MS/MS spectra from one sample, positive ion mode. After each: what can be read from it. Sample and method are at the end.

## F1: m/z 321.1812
164.0705 = 100 = C9H10NO2+ (C8H15NO2 lost)
258.1125 = 79 = C15H16NO3+ (C2H9NO lost)
304.1181 = 55
303.1595 = 51
221.1169 = 36 = C13H17O3+ (C4H8N2O lost)
138.0912 = 30 = C8H12NO+ (C9H13NO3 lost)
257.1537 = 26
279.1591 = 26 = C16H23O4+ (CH2N2 lost)
275.1642 = 25
261.1488 = 21 = C16H21O3+ (CH4N2O lost)
196.0968 = 21 = C10H14NO3+ (C7H11NO lost)
152.0705 = 20 = C8H10NO2+ (C9H15NO2 lost)
285.1489 = 20
190.0858 = 19 = C11H12NO2+ (C6H13NO2 lost)
303.1246 = 18
286.1071 = 18
111.0440 = 17 = C6H7O2+
201.1272 = 16 = C14H17O+ (C3H8N2O3 lost)
275.1283 = 15 = C16H19O4+ (CH6N2 lost)
109.0648 = 15 = C7H9O+
243.1376 = 15 = C16H19O2+ (CH6N2O2 lost)
151.0752 = 14 = C9H11O2+ (C8H14N2O2 lost)
216.1019 = 14 = C13H14NO2+ (C4H11NO2 lost)
215.1063 = 14 = C14H15O2+ (C3H10N2O2 lost)
159.1167 = 14 = C12H15+ (C5H10N2O4 lost)
195.1013 = 14 = C11H15O3+ (C6H10N2O lost)
107.0855 = 13 = C8H11+
145.1010 = 13 = C11H13+ (C6H12N2O4 lost)
229.1218 = 13 = C15H17O2+ (C2H8N2O2 lost)
153.0908 = 13 = C9H13O2+ (C8H12N2O2 lost)
177.0908 = 13 = C11H13O2+ (C6H12N2O2 lost)
173.0960 = 12 = C12H13O+ (C5H12N2O3 lost)
230.1173 = 12 = C14H16NO2+ (C3H9NO2 lost)
157.1012 = 12 = C12H13+ (C5H12N2O4 lost)
161.0962 = 12 = C11H13O+ (C6H12N2O3 lost)
136.0755 = 12 = C8H10NO+ (C9H15NO3 lost)
Best ion formula, uncertain: C17H25N2O4+. The call may need more than this one scan. Confidence 0.77. Elutes at 5.9 min.

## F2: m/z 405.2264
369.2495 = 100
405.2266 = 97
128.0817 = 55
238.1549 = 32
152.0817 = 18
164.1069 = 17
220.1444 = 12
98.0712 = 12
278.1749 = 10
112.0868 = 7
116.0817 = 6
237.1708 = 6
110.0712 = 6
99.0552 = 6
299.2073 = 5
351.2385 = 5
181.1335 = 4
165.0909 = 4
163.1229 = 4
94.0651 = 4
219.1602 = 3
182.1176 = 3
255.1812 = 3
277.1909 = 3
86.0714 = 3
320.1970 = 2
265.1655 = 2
Losses from the precursor: HCl to 369.2495. Small ions: 164.1069 C10H14NO+, 152.0817 C7H10N3O+, 128.0817 C5H10N3O+, 116.0817 C4H10N3O+, 112.0868 C5H10N3+, 110.0712 C5H8N3+, 99.0552 C4H7N2O+, 98.0712 C4H8N3+. Elutes at 5.9 min.

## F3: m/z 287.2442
128.0817 = 100 = C5H10N3O+ (C9H21NO lost)
287.2442 = 62 = C14H31N4O2+ precursor
196.1694 = 55 = C12H22NO+ (C2H9N3O lost)
228.1958 = 23 = C13H26NO2+ (CH5N3 lost)
238.1914 = 21 = C13H24N3O+ (CH7NO lost)
86.0601 = 18 = C4H8NO+
100.1120 = 17 = C6H14N+ (C8H17N3O2 lost)
231.1014 = 17
269.1538 = 11
255.1490 = 9
128.1432 = 8 = C8H18N+ (C6H13N3O2 lost)
213.0903 = 7
135.0440 = 6 = C8H7O2+ (C6H24N4 lost)
227.1403 = 5
111.1167 = 4 = C8H15+ (C6H16N4O2 lost)
81.0700 = 4 = C6H9+
201.0905 = 4
227.1065 = 4
160.1331 = 4
107.0855 = 4
157.1012 = 4
159.0804 = 3
119.0856 = 3
161.0962 = 3
112.0755 = 3
135.0800 = 3
269.1261 = 3
241.1585 = 3
145.1011 = 3
185.0958 = 3
173.0955 = 3
109.0647 = 3
121.0651 = 3
99.0441 = 3
149.0961 = 3
131.0857 = 3
Likely formula C14H30N4O2 ([M+H]+, ion C14H31N4O2+). Confidence 0.73. Elutes at 5.9 min.

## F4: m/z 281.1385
281.1379 = 100 = C15H21O5+ precursor
221.1164 = 96 = C13H17O3+ (C2H4O2 lost)
203.1064 = 92 = C13H15O2+ (C2H6O3 lost)
177.0909 = 82 = C11H13O2+ (C4H8O3 lost)
153.0909 = 70 = C9H13O2+ (C6H8O3 lost)
263.1277 = 65 = C15H19O4+ (H2O lost)
235.1329 = 53 = C14H19O3+ (CH2O2 lost)
217.1224 = 45 = C14H17O2+ (CH2O2 + H2O lost)
109.1012 = 43 = C8H13+ (C7H8O5 lost)
175.1117 = 41 = C12H15O+ (C3H6O4 lost)
205.0857 = 37 = C12H13O3+ (C3H8O2 lost)
107.0855 = 37 = C8H11+ (C7H10O5 lost)
223.0963 = 34 = C12H15O4+ (C3H6O lost)
125.0961 = 30 = C8H13O+ (C7H8O4 lost)
161.0961 = 27 = C11H13O+ (C4H8O4 lost)
245.1171 = 27 = C15H17O3+ (2 H2O lost)
131.0855 = 26 = C10H11+ (C5H10O5 lost)
135.0803 = 24 = C9H11O+ (C6H10O4 lost)
133.1011 = 23 = C10H13+ (C5H8O5 lost)
249.1126 = 23 = C14H17O4+ (CH4O lost)
159.0804 = 22 = C11H11O+ (C4H10O4 lost)
263.1637 = 22
157.1011 = 21 = C12H13+ (C3H8O5 lost)
109.0647 = 21 = C7H9O+ (C8H12O4 lost)
189.1271 = 21 = C13H17O+ (C2H4O4 lost)
119.0855 = 20 = C9H11+ (C6H10O5 lost)
137.0596 = 20 = C8H9O2+ (C7H12O3 lost)
93.0699 = 19 = C7H9+ (C8H12O5 lost)
151.0754 = 19 = C9H11O2+ (C6H10O3 lost)
179.1065 = 19 = C11H15O2+ (C4H6O3 lost)
123.0802 = 18 = C8H11O+ (C7H10O4 lost)
245.1533 = 17
207.1013 = 17 = C12H15O3+ (C3H6O2 lost)
179.0703 = 17 = C10H11O3+ (C5H10O2 lost)
147.1167 = 17 = C11H15+ (C4H6O5 lost)
189.0904 = 17 = C12H13O2+ (C3H8O3 lost)
Likely formula C15H20O5 ([M+H]+, ion C15H21O5+). Confidence 0.86. Elutes at 6.0 min.

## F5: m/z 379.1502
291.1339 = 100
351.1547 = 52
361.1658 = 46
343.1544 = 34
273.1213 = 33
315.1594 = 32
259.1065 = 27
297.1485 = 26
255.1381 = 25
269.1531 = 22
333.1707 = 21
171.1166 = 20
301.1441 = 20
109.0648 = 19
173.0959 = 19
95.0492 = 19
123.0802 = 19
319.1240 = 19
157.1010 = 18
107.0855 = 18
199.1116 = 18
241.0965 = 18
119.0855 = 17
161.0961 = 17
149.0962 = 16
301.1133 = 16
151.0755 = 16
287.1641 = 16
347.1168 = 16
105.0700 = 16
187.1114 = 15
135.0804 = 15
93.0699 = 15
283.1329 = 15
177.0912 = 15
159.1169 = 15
Losses from the precursor: CO to 351.1547. Small ions: 171.1166 C13H15+, 159.1169 C12H15+, 157.1010 C12H13+, 151.0755 C9H11O2+, 149.0962 C10H13O+, 135.0804 C9H11O+, 123.0802 C8H11O+, 119.0855 C9H11+, 109.0648 C7H9O+, 107.0855 C8H11+, 105.0700 C8H9+, 95.0492 C6H7O+, 93.0699 C7H9+. Elutes at 6.0 min.

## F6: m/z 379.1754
291.1335 = 100
361.1660 = 72
315.1596 = 62 = C19H23O4+ (CH2O2 + H2O lost)
379.1786 = 51 = C20H27O7+ precursor
343.1541 = 50 = C20H23O5+ (2 H2O lost)
351.1546 = 44
297.1487 = 38 = C19H21O3+ (CH6O4 lost)
333.1705 = 37 = C19H25O5+ (CH2O2 lost)
301.1444 = 35
269.1536 = 33 = C18H21O2+ (C2H6O5 lost)
273.1198 = 33
95.0491 = 32 = C6H7O+
109.0649 = 32 = C7H9O+
171.1167 = 32 = C13H15+
259.1063 = 31
107.0855 = 30 = C8H11+
287.1646 = 29 = C18H23O3+ (C2H4O4 lost)
157.1012 = 29 = C12H13+
347.1165 = 29
255.1386 = 29 = C17H19O2+ (C3H8O5 lost)
161.0960 = 28 = C11H13O+
133.1011 = 28 = C10H13+
241.1208 = 28
105.0699 = 28 = C8H9+
227.1062 = 27 = C15H15O2+ (C5H12O5 lost)
93.0699 = 27 = C7H9+
213.1267 = 27 = C15H17O+ (C5H10O6 lost)
173.0961 = 27 = C12H13O+
119.0856 = 26 = C9H11+
123.0806 = 26 = C8H11O+
269.1176 = 25 = C17H17O3+ (C3H10O4 lost)
215.1070 = 25 = C14H15O2+ (C6H12O5 lost)
147.0808 = 25 = C10H11O+
319.1228 = 24
283.1331 = 24 = C18H19O3+ (C2H8O4 lost)
199.1118 = 24 = C14H15O+ (C6H12O6 lost)
Likely formula C20H26O7 ([M+H]+, ion C20H27O7+). Confidence 0.93. Elutes at 6.0 min.

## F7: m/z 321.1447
229.0975 = 100 = C13H13N2O2+ (C3H8O3 lost)
289.1183 = 87 = C15H17N2O4+ (CH4O lost)
247.1081 = 72 = C13H15N2O3+ (C3H6O2 lost)
271.1079 = 24 = C15H15N2O3+ (CH6O2 lost)
303.1603 = 19
285.1488 = 9
243.1382 = 8
303.1264 = 8
257.1538 = 8
244.1255 = 7
275.1657 = 7
231.1146 = 7
243.1124 = 7 = C14H15N2O2+ (C2H6O3 lost)
221.1166 = 7 = C13H17O3+ (C3H4N2O2 lost)
168.1021 = 7 = C9H14NO2+ (C7H7NO3 lost)
261.1469 = 7
151.0754 = 6 = C9H11O2+ (C7H10N2O3 lost)
107.0855 = 6 = C8H11+
150.0916 = 6 = C9H12NO+ (C7H9NO4 lost)
215.1071 = 6 = C14H15O2+ (C2H6N2O3 lost)
175.1115 = 5 = C12H15O+ (C4H6N2O4 lost)
145.1011 = 5 = C11H13+ (C5H8N2O5 lost)
157.1010 = 5 = C12H13+ (C4H8N2O5 lost)
153.0548 = 5 = C8H9O3+ (C8H12N2O2 lost)
131.0855 = 5 = C10H11+ (C6H10N2O5 lost)
201.1273 = 5 = C14H17O+ (C2H4N2O4 lost)
173.0959 = 5 = C12H13O+ (C4H8N2O4 lost)
161.0960 = 5 = C11H13O+ (C5H8N2O4 lost)
275.1284 = 5
235.1323 = 5 = C14H19O3+ (C2H2N2O2 lost)
171.1167 = 5 = C13H15+ (C3H6N2O5 lost)
105.0699 = 5 = C8H9+
177.0909 = 5 = C11H13O2+ (C5H8N2O3 lost)
173.1322 = 5 = C13H17+ (C3H4N2O5 lost)
159.1169 = 5 = C12H15+ (C4H6N2O5 lost)
261.1127 = 4 = C15H17O4+ (CH4N2O lost)
Likely formula C16H20N2O5 ([M+H]+, ion C16H21N2O5+). Confidence 0.81. Elutes at 6.1 min.

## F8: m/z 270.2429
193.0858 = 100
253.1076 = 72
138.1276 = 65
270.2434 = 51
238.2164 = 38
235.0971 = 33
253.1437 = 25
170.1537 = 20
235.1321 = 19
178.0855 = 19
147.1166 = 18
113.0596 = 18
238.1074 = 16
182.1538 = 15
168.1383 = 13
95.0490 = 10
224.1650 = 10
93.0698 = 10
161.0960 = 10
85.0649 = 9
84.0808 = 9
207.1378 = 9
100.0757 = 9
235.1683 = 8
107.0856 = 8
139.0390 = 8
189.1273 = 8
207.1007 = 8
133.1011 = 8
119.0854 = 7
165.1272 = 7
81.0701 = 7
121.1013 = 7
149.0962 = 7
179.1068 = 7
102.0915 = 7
Composition C16H32NO2+; not identified further. This scan alone may not settle the call. Some main peaks are unassigned, so the spectrum may be mixed. Elutes at 6.1 min.

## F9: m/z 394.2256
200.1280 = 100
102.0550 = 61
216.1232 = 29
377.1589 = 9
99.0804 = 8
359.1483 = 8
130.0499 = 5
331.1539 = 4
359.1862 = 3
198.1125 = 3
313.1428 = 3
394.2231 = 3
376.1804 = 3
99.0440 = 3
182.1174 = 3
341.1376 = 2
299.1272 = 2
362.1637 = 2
Candidate ion formulas, none certain: C18H36NO6S+ (63% of fragment height). The first would be C18H35NO6S as [M+H]+. Under C18H36NO6S+: main product ions: 216.1232 C10H18NO4+, 200.1280 C10H18NO3+, 130.0499 C5H8NO3+, 102.0550 C4H8NO2+, 99.0804 C6H11O+. Elutes at 6.2 min.

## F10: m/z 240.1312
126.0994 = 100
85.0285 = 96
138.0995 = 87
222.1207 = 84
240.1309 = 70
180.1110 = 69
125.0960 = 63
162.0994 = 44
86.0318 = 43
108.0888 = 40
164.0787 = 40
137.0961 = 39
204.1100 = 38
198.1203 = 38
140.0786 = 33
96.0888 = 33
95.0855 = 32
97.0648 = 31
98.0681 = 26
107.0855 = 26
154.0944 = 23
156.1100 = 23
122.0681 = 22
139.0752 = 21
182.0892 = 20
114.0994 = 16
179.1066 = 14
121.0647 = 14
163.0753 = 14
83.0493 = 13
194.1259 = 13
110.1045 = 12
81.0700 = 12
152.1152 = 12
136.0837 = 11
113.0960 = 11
Composition C13H19O4+; not identified further. What was isolated is the M+1 isotope of that ion. Elutes at 6.2 min.

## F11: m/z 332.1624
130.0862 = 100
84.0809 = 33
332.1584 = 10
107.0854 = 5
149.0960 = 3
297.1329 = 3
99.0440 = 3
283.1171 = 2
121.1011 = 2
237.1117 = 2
Candidate ion formulas, none certain: C15H27NO5P+ (83% of fragment height). Under C15H27NO5P+: assigned ions: 130.0862 C6H12NO2+, 107.0854 C8H11+, 84.0809 C5H10N+. Elutes at 6.2 min.

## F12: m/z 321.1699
321.1693 = 100 = C18H25O5+ precursor
303.1573 = 97
205.1221 = 45 = C13H17O2+ (C5H8O3 lost)
219.1017 = 38 = C13H15O3+ (C5H10O2 lost)
285.1485 = 37 = C18H21O3+ (2 H2O lost)
243.1375 = 36 = C16H19O2+ (C2H6O3 lost)
261.1487 = 27 = C16H21O3+ (C2H4O2 lost)
219.1368 = 27
257.1535 = 26 = C17H21O2+ (CH2O2 + H2O lost)
201.1271 = 20 = C14H17O+ (C4H8O4 lost)
245.1163 = 19 = C15H17O3+ (C3H8O2 lost)
177.0907 = 19 = C11H13O2+ (C7H12O3 lost)
135.0803 = 19 = C9H11O+ (C9H14O4 lost)
201.0900 = 19 = C13H13O2+ (C5H12O3 lost)
187.1116 = 18 = C13H15O+ (C5H10O4 lost)
105.0698 = 18 = C8H9+
275.1642 = 18 = C17H23O3+ (CH2O2 lost)
159.1167 = 17 = C12H15+ (C6H10O5 lost)
173.0960 = 17 = C12H13O+ (C6H12O4 lost)
123.0803 = 17 = C8H11O+ (C10H14O4 lost)
109.0647 = 17 = C7H9O+
151.0753 = 17 = C9H11O2+ (C9H14O3 lost)
229.1205 = 17
111.0441 = 17 = C6H7O2+
275.1283 = 16 = C16H19O4+ (C2H6O lost)
215.1064 = 16 = C14H15O2+ (C4H10O3 lost)
119.0855 = 16 = C9H11+
203.1062 = 15 = C13H15O2+ (C5H10O3 lost)
125.0594 = 15 = C7H9O2+ (C11H16O3 lost)
175.1117 = 15 = C12H15O+ (C6H10O4 lost)
289.1160 = 15
303.1240 = 15
107.0854 = 14 = C8H11+
171.1165 = 14 = C13H15+ (C5H10O5 lost)
215.1424 = 14 = C15H19O+ (C3H6O4 lost)
225.1274 = 14 = C16H17O+ (C2H8O4 lost)
Composition C18H25O5+; not identified further. Confidence 0.99. Elutes at 6.2 min.

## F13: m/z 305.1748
305.1750 = 100 = C18H25O4+ precursor
225.8559 = 64
287.1644 = 42 = C18H23O3+ (H2O lost)
247.1326 = 30 = C15H19O3+ (C3H6O lost)
231.1001 = 30
223.8578 = 29
137.0597 = 25 = C8H9O2+ (C10H16O2 lost)
107.0856 = 23 = C8H11+ (C10H14O4 lost)
287.1014 = 23
245.1527 = 21 = C16H21O2+ (C2H4O2 lost)
159.1167 = 20 = C12H15+ (C6H10O4 lost)
269.1534 = 19 = C18H21O2+ (2 H2O lost)
109.0647 = 19 = C7H9O+ (C11H16O3 lost)
227.1426 = 19 = C16H19O+ (C2H6O3 lost)
203.1063 = 18 = C13H15O2+ (C5H10O2 lost)
157.1012 = 16 = C12H13+ (C6H12O4 lost)
161.0961 = 16 = C11H13O+ (C7H12O3 lost)
119.0855 = 16 = C9H11+ (C9H14O4 lost)
125.0960 = 16 = C8H13O+ (C10H12O3 lost)
135.0804 = 16 = C9H11O+ (C9H14O3 lost)
187.1110 = 15 = C13H15O+ (C5H10O3 lost)
185.1322 = 15 = C14H17+ (C4H8O4 lost)
145.1013 = 15 = C11H13+ (C7H12O4 lost)
147.0803 = 15 = C10H11O+ (C8H14O3 lost)
169.1222 = 14 = C10H17O2+ (C8H8O2 lost)
163.0753 = 14 = C10H11O2+ (C8H14O2 lost)
287.1296 = 14
199.1116 = 13 = C14H15O+ (C4H10O3 lost)
151.0753 = 13 = C9H11O2+ (C9H14O2 lost)
189.0907 = 13 = C12H13O2+ (C6H12O2 lost)
229.1224 = 13 = C15H17O2+ (C3H8O2 lost)
259.1690 = 13 = C17H23O2+ (CH2O2 lost)
259.1333 = 13 = C16H19O3+ (C2H6O lost)
171.1167 = 12 = C13H15+ (C5H10O4 lost)
241.1590 = 12 = C17H21O+ (CH2O2 + H2O lost)
143.0854 = 12 = C11H11+ (C7H14O4 lost)
Composition C18H25O4+; not identified further. Confidence 1.00. Elutes at 6.2 min.

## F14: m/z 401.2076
401.2064 = 100 = C22H29N2O5+ precursor
234.1125 = 54 = C13H16NO3+ (C9H13NO2 lost)
173.0961 = 27 = C12H13O+
135.0803 = 17 = C9H11O+
161.0961 = 14 = C11H13O+
147.0804 = 5 = C10H11O+
100.0393 = 3 = C4H6NO2+
205.1781 = 3
145.1012 = 3 = C11H13+
366.1619 = 3
204.1749 = 2
145.0645 = 2
95.0491 = 2
105.0697 = 2
191.1064 = 2
155.0855 = 2
109.0648 = 2
187.0539 = 2
107.0856 = 1
133.1010 = 1
81.0700 = 1
165.0910 = 1
338.1672 = 1
107.0490 = 1
93.0700 = 1
119.0855 = 1
384.1756 = 1
348.1520 = 1
320.1572 = 1
121.1010 = 1
352.1457 = 1
97.0647 = 1
143.0856 = 1
383.1885 = 1
177.0903 = 1
175.1112 = 1
Likely formula C22H28N2O5 ([M+H]+, ion C22H29N2O5+). Confidence 0.85. Elutes at 6.2 min.
Chance of each structure for C22H28N2O5 [M+H]+: CC(Cc1ccc(OCC2CNC(=O)O2)cc1)NCC(O)COc1ccccc1 (in silico) 0.20; not listed 0.80

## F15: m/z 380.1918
87.0441 = 100 = C4H7O2+
155.0702 = 91 = C8H11O3+
173.0808 = 55 = C8H13O4+
191.0913 = 37 = C8H15O5+ (C8H15NO4 lost)
259.1174 = 28 = C12H19O6+ (C4H11NO3 lost)
105.0546 = 26 = C4H9O3+
277.1281 = 15 = C12H21O7+ (C4H9NO2 lost)
363.1799 = 7
345.1681 = 6
241.1058 = 6
363.1429 = 4
327.1589 = 3
299.1638 = 3
317.1749 = 3
317.1380 = 2
345.1335 = 2
107.0855 = 2
Likely CC(O)CC(=O)OC(C)CC(=O)OC(C)CC(=O)OC(C)CC(=O)O (C16H26O9, [M+NH4]+). Class: Carboxylic acids and derivatives. Confidence 0.71. Elutes at 6.2 min.
Chance of each structure for C16H26O9 [M+NH4]+: CC(O)CC(=O)OC(C)CC(=O)OC(C)CC(=O)OC(C)CC(=O)O 0.71; not listed 0.29

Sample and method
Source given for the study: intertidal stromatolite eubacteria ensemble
Mass spectrometer: Q Exactive
Study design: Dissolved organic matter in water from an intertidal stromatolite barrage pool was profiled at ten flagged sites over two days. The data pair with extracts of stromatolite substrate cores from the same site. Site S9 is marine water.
Setting: marine water
Site: S9
Method: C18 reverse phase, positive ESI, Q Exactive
Material: pool water (dissolved organic matter)
Data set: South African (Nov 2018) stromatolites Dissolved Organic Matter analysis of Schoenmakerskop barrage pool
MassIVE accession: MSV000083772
